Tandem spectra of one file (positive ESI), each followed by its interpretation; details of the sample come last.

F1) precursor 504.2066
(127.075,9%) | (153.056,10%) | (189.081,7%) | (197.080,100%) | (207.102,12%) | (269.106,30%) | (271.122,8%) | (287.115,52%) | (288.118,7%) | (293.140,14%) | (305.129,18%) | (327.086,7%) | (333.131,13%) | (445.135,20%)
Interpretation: Ion formula probably C22H34NO12+. Retention time: 217 s.

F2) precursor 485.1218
(151.074,4%) | (159.038,7%) | (170.058,10%) | (203.033,4%) = C11H7O4+ | (263.082,83%) | (264.087,10%) | (281.092,28%) = C16H13N2O3+ | (282.093,5%) | (291.076,31%) = C17H11N2O3+ (C6H10O7 lost) | (292.081,6%) | (307.110,5%) | (309.087,100%) = C17H13N2O4+ (C6H8O6 lost) | (310.091,24%) | (310.201,5%)
Interpretation: C23H21N2O10+; most likely C23H20N2O10 as [M+H]+. No structure assigned. Estimated probability 0.73. Retention time: 225 s.
Ranked candidates for C23H20N2O10 [M+H]+: O=C(OC1OC(C(=O)O)C(O)C(O)C1O)c1cc2c([nH]c3ccccc32)c(-c2ccc(CO)o2)n1 (in silico), p=13% | O=C(O)c1cc2c3ccccc3n(C3OC(C(=O)O)C(O)C(O)C3O)c2c(-c2ccc(CO)o2)n1 (in silico), p=3% | not listed, p=84%

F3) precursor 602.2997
(126.055,33%) = C6H8NO2+ | (133.101,11%) = C10H13+ | (138.055,100%) = C7H8NO2+ | (139.058,8%) | (144.065,27%) = C6H10NO3+ | (159.118,5%) | (168.066,42%) = C8H10NO3+ | (169.069,4%) | (186.076,47%) = C8H12NO4+ | (187.080,4%) | (204.087,60%) = C8H14NO5+ | (205.091,5%) | (283.241,19%) = C21H31+ | (331.227,11%) = C21H31O3+
Interpretation: Ion formula probably C29H48NO10S+. Estimated probability 0.61. Retention time: 231 s.

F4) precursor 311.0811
(92.049,20%) = C6H6N+ | (108.044,39%) = C6H6NO+ | (127.050,5%) = C5H7N2O2+ (C7H8N2O2S lost) | (141.053,4%) | (154.061,11%) = C6H8N3O2+ (C6H7NO2S lost) | (155.068,8%) | (156.011,37%) = C6H6NO2S+ (C6H9N3O2 lost) | (156.077,100%) = C6H10N3O2+ (C6H5NO2S lost) | (157.079,7%) | (173.058,9%) | (218.023,9%) = C6H8N3O4S+ (C6H7N lost) | (230.080,5%) | (245.103,11%) = C12H13N4O2+ (H2O2S lost) | (311.080,16%) = precursor
Interpretation: [M+H]+ of C12H14N4O4S, probably Sulfadimethoxine, COc1cc(NS(=O)(=O)c2ccc(N)cc2)nc(OC)n1. Class: Benzene and substituted derivatives. Estimated probability 0.79. Retention time: 234 s.
Ranked candidates for C12H14N4O4S [M+H]+: Sulfadimethoxine, COc1cc(NS(=O)(=O)c2ccc(N)cc2)nc(OC)n1, p=79% | sulphamoprine, COc1cc(OC)nc(NS(=O)(=O)c2ccc(N)cc2)n1, p=9% | Sulfadoxine, COc1ncnc(NS(=O)(=O)c2ccc(N)cc2)c1OC, p=5% | not listed, p=7%

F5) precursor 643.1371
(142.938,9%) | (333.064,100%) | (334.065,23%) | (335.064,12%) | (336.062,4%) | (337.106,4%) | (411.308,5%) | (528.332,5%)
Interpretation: Ion formula probably C24H28N8NaO8S2+. Estimated probability 0.79. Retention time: 235 s.

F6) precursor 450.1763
(86.097,15%) = C5H12N+ | (112.074,5%) | (135.114,6%) | (147.078,5%) | (149.060,9%) = C9H9O2+ | (149.134,6%) | (179.181,5%) | (180.104,12%) | (189.054,62%) = C11H9O3+ | (190.059,11%) | (274.144,100%) = C16H20NO3+ (C6H8O6 lost) | (275.147,30%) | (277.176,5%) | (278.175,50%) = C16H24NO3+ (C6H4O6 lost)
Interpretation: C22H28NO9+; most likely C22H27NO9 as [M+H]+. No structure assigned. A better scan would help confirm this. Estimated probability 0.90. Retention time: 235 s.
Ranked candidates for C22H27NO9 [M+H]+: O=C(O)C1OC(Oc2cc(C=CC=CC(=O)N3CCCCC3)ccc2O)C(O)C(O)C1O, p=17% | O=C(O)C1OC(Oc2ccc(C=CC=CC(=O)N3CCCCC3)cc2O)C(O)C(O)C1O (in silico), p=6% | not listed, p=77%

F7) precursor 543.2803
(141.018,32%) = C6H5O4+ | (149.133,13%) = C11H17+ | (159.028,15%) = C6H7O5+ | (253.195,32%) = C19H25+ | (269.190,16%) = C19H25O+ | (271.205,85%) = C19H27O+ | (272.209,16%) | (283.207,22%) | (295.205,17%) = C21H27O+ | (313.217,36%) = C21H29O2+ | (329.212,52%) | (331.227,100%) = C21H31O3+ | (332.231,27%) | (347.221,47%) = C21H31O4+ (C6H12O7 lost)
Interpretation: Tentatively Cortolone-3-glucuronide, CC12CC(OC3OC(C(=O)O)C(O)C(O)C3O)CCC1CCC1C2C(=O)CC2(C)C1CCC2(O)C(O)CO or a related isomer (C27H42O11, [M+H]+). Class: Steroids and steroid derivatives. Estimated probability 0.51. Retention time: 239 s.
Ranked candidates for C27H42O11 [M+H]+: CC12CCC(OC3OC(C(=O)O)C(O)C(O)C3O)CC1CCC1C2C(=O)CC2(C)C1CCC2(O)C(O)CO, p=23% | Cortolone-3-glucuronide, CC12CC(OC3OC(C(=O)O)C(O)C(O)C3O)CCC1CCC1C2C(=O)CC2(C)C1CCC2(O)C(O)CO, p=13% | CC12CCC(O)CC1CCC1C2C(O)CC2(C)C1CCC2(O)C(=O)COC1OC(C(=O)O)C(O)C(O)C1O, p=5% | not listed, p=59%

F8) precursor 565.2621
(149.130,2%) | (162.999,6%) | (181.015,2%) | (199.022,31%) | (217.032,7%) = C6H10NaO7+ | (369.204,4%) | (387.214,100%) | (388.217,28%) | (389.230,99%) | (390.234,24%) | (391.234,5%) | (405.224,11%) = C21H34NaO6+ (C6H8O5 lost) | (563.247,26%) | (565.261,28%) = precursor
Interpretation: C27H42NaO11+; most likely C27H42O11 as [M+Na]+. No structure assigned. Estimated probability 0.73. Retention time: 240 s.
Ranked candidates for C27H42O11 [M+Na]+: Cortolone-3-glucuronide, CC12CC(OC3OC(C(=O)O)C(O)C(O)C3O)CCC1CCC1C2C(=O)CC2(C)C1CCC2(O)C(O)CO, p=46% | CC12CCC(O)CC1CCC1C2C(O)CC2(C)C1CCC2(O)C(=O)COC1OC(C(=O)O)C(O)C(O)C1O, p=6% | CC12CCC(OC3OC(C(=O)O)C(O)C(O)C3O)CC1CCC1C2C(O)CC2(C)C1CCC2(O)C(=O)CO, p=4% | not listed, p=44%

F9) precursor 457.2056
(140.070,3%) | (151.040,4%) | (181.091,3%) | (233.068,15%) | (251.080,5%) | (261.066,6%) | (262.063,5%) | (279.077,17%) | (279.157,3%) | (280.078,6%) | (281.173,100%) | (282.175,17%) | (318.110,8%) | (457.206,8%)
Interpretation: Likely metal adduct ion. Estimated probability 0.64. Retention time: 245 s.

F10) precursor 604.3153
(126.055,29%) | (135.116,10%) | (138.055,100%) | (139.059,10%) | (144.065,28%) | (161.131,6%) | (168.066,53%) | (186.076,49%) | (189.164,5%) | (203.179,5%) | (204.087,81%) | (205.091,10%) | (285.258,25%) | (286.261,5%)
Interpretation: Formula candidates: C29H50NO10S+ 0.40. Low-mass fragments fit 168.066 C8H10NO3+, 144.065 C6H10NO3+, 138.055 C7H8NO2+, 135.116 C10H15+, 126.055 C6H8NO2+. Retention time: 247 s.

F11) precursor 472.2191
(159.120,6%) | (165.091,100%) = C10H13O2+ | (166.097,15%) | (177.097,6%) | (263.127,5%) = C15H19O4+ | (295.187,9%) | (301.134,9%) | (312.089,10%) | (313.089,5%) | (330.099,17%) | (348.112,25%) | (349.116,5%) | (392.046,6%) | (428.070,14%)
Interpretation: Tentatively alpha-CEHC glucuronide, Cc1c(C)c2c(c(C)c1OC1OC(C(=O)O)C(O)C(O)C1O)CCC(C)(CCC(=O)O)O2 or a related isomer (C22H30O10, [M+NH4]+). A better scan would help confirm this. Estimated probability 0.56. Retention time: 250 s.
Ranked candidates for C22H30O10 [M+NH4]+: alpha-CEHC glucuronide, Cc1c(C)c2c(c(C)c1OC1OC(C(=O)O)C(O)C(O)C1O)CCC(C)(CCC(=O)O)O2, p=11% | not listed, p=89%

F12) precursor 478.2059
(112.076,17%) = C6H10NO+ | (123.043,7%) = C7H7O2+ | (131.048,10%) | (138.091,7%) = C8H12NO+ | (149.060,21%) = C9H9O2+ | (154.121,10%) | (169.066,8%) | (215.071,37%) = C13H11O3+ | (229.159,9%) | (287.200,34%) = C19H27O2+ (C5H5NO7 lost) | (300.161,23%) | (301.160,7%) | (302.175,100%) = C18H24NO3+ (C6H8O6 lost) | (303.178,22%)
Interpretation: C24H32NO9+; most likely C24H31NO9 as [M+H]+. No structure assigned. A better scan would help confirm this. Estimated probability 0.76. Retention time: 256 s.

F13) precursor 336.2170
(79.053,9%) | (81.070,8%) = C6H9+ | (85.028,100%) = C4H5O2+ | (91.055,8%) = C7H7+ | (105.071,11%) | (119.085,13%) = C9H11+ | (131.084,8%) = C10H11+ | (133.100,17%) | (144.101,16%) = C7H14NO2+ (C12H16O2 lost) | (147.116,31%) = C11H15+ (C8H15NO4 lost) | (157.050,8%) = C7H9O4+ (C12H21N lost) | (157.102,7%) | (277.143,15%) = C16H21O4+ (C3H9N lost) | (336.217,30%) = precursor
Interpretation: C19H30NO4+; most likely C19H29NO4 as [M+H]+. No structure assigned. A better scan would help confirm this. Estimated probability 0.77. Retention time: 257 s.

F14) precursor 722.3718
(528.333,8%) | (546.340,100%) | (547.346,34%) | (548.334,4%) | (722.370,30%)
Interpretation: C35H57NNaO13+; most likely C35H57NO13 as [M+Na]+. No structure assigned. This ion alone may not settle the call. Estimated probability 0.85. Retention time: 261 s.

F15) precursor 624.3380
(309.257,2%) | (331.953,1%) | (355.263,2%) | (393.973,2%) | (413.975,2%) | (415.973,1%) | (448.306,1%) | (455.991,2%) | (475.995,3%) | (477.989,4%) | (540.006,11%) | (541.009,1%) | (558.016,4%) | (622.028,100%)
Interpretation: Ion formula probably C32H50NO11+. This ion alone may not settle the call. Much of the strong signal is not assigned to this ion. Retention time: 272 s.

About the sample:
Species: Homo sapiens
Instrument: maXis
Treatment: before probiotic supplement
Clinical group: pregnant
Material: urine
Method: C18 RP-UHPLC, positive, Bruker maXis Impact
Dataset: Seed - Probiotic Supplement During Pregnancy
